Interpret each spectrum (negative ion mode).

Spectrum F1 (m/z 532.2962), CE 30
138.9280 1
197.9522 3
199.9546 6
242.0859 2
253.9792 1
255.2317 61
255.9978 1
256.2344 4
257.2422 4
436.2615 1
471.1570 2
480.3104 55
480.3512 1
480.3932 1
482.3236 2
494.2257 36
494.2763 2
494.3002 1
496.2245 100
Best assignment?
Tentative composition C24H50ClNO7P-. What was isolated is the M+2 isotope of that ion. The spectrum may be mixed. Eluted at 180 s.

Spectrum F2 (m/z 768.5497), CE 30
255.2288 2
277.2174 1 C18H29O2-
305.2474 4 C20H33O2-
349.2740 6 C22H37O3-
436.2780 2
716.5190 5 C39H75NO8P- loss of C4H4
736.5487 2
750.4844 1
768.5541 100 C43H79NO8P- (precursor)
What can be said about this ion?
Tentative composition C43H79NO8P-. Another ion of the same compound would help confirm this. Confidence 0.65. Eluted at 141 s.

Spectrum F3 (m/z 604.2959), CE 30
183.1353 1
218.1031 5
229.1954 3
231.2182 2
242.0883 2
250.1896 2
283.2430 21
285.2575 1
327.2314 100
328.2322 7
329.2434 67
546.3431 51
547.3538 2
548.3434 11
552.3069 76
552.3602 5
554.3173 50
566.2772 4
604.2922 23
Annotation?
Tentative composition C30H50ClNO7P-. What was isolated is the M+2 isotope of that ion. Confidence 0.64. Eluted at 177 s.

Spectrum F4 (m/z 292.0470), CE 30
61.9908 13
70.0290 23 C3H4NO-
73.0107 100 C3H5S-
144.9949 72
148.0033 53
What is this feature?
Tentative composition C10H14NO7S-. Another ion of the same compound would help confirm this. Confidence 0.86. Eluted at 192 s.

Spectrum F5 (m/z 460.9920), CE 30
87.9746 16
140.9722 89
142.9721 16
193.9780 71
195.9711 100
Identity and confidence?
Likely inorganic or metal-containing ion. Confidence 0.80. Eluted at 166 s.

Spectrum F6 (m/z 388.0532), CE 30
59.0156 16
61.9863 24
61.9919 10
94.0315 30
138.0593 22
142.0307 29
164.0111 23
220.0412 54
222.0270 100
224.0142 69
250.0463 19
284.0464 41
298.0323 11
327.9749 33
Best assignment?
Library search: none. Formula candidates: C13H15N3O9P- (score 0.10, explains 82%). Eluted at 194 s.

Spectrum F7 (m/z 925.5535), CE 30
633.3411 1
651.3563 1
889.5817 2 C47H86O13P- loss of HCl
921.5270 1
925.5580 100 C47H87ClO13P- (precursor)
Annotation?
Tentative composition C47H87ClO13P-. Confidence 0.62. Eluted at 157 s.

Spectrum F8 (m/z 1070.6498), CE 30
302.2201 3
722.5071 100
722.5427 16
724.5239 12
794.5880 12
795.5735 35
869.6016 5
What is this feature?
[M+Cl]- of C53H93N7O13; a weak lead is Surfactin C, CC(C)CCCCCCCCCC1CC(O)=NC(CCC(=O)O)C(O)=NC(CC(C)C)C(O)=NC(CC(C)C)C(O)=NC(C(C)C)C(O)=NC(CC(=O)O)C(O)=NC(CC(C)C)C(O)=NC(CC(C)C)C(=O)O1 or something close to it. Confidence 0.61. Eluted at 139 s.
Structure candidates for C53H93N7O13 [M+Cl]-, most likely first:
Surfactin C, CC(C)CCCCCCCCCC1CC(O)=NC(CCC(=O)O)C(O)=NC(CC(C)C)C(O)=NC(CC(C)C)C(O)=NC(C(C)C)C(O)=NC(CC(=O)O)C(O)=NC(CC(C)C)C(O)=NC(CC(C)C)C(=O)O1: 61%
none of these: 39%

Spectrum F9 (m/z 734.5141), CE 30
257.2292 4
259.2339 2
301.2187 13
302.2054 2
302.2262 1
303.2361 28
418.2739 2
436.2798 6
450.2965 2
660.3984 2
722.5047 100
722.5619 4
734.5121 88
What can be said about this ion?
Ion formula C42H73NO7P-; adduct and structure open. A better scan would help confirm this. Eluted at 135 s.

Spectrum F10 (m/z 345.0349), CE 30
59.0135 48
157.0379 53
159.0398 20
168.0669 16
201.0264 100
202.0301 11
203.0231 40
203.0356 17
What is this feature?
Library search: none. Formula: undetermined. By mass alone: 59.0135 C2H3O2-. Eluted at 194 s.

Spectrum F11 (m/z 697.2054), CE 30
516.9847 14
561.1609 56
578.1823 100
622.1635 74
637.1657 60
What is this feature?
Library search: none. Formula candidates: C30H37N2O17- (score 0.11, explains 90%). Eluted at 165 s.

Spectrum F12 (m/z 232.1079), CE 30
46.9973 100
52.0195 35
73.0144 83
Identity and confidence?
Tentative composition C12H14N3O2-. Much of the strong signal is not assigned to this ion. Eluted at 192 s.

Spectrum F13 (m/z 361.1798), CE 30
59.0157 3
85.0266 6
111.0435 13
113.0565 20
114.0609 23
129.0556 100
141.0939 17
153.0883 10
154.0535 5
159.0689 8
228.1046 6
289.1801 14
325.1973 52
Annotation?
Tentative composition C18H30ClO5-. Another ion of the same compound would help confirm this. Much of the strong signal is not assigned to this ion. Eluted at 177 s.

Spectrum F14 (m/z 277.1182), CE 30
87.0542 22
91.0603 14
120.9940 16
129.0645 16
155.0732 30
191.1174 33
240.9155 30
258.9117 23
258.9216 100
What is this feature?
Tentative composition C14H17N2O4-. Another ion of the same compound would help confirm this. Much of the strong signal is not assigned to this ion. Eluted at 180 s.

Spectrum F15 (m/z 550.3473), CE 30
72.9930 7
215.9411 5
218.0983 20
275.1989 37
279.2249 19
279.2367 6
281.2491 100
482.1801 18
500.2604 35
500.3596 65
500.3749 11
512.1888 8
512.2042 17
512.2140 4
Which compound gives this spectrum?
Tentative composition C27H53NO8P-. Another ion of the same compound would help confirm this. Eluted at 179 s.

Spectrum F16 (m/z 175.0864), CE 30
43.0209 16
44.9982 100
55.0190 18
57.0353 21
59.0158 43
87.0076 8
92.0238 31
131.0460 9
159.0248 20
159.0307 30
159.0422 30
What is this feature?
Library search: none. Formula: undetermined. By mass alone: 57.0353 C3H5O-, 55.0190 C3H3O-. The spectrum may be mixed. Eluted at 162 s.

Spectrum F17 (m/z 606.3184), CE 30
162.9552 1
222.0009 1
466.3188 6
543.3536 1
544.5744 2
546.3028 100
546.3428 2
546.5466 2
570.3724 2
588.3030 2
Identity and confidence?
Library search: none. Formula candidates: C25H54NO11P2- (score 0.09, explains 75%). Eluted at 193 s.

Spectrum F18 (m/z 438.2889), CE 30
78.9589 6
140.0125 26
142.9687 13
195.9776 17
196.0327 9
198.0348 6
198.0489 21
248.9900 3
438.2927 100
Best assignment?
Tentative composition C21H43NO6P-. What was isolated is the M+2 isotope of that ion. Eluted at 178 s.

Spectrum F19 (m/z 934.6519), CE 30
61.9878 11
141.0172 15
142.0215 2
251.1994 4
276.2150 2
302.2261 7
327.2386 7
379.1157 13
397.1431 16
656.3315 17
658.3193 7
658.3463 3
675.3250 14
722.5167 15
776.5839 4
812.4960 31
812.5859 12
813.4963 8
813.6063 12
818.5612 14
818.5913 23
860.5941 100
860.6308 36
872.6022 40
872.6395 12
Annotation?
Tentative composition C53H93NO10P-. Eluted at 135 s.

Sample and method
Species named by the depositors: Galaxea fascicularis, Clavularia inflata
Mass spectrometer: ABI Sciex 6600 TripleTOF
Preparation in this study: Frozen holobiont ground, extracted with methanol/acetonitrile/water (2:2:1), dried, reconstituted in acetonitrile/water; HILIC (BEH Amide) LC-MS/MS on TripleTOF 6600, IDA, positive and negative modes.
Method: HILIC, negative mode
Time: 72 h
Treatment: heat stress (33 °C)
Material: whole coral holobiont
Run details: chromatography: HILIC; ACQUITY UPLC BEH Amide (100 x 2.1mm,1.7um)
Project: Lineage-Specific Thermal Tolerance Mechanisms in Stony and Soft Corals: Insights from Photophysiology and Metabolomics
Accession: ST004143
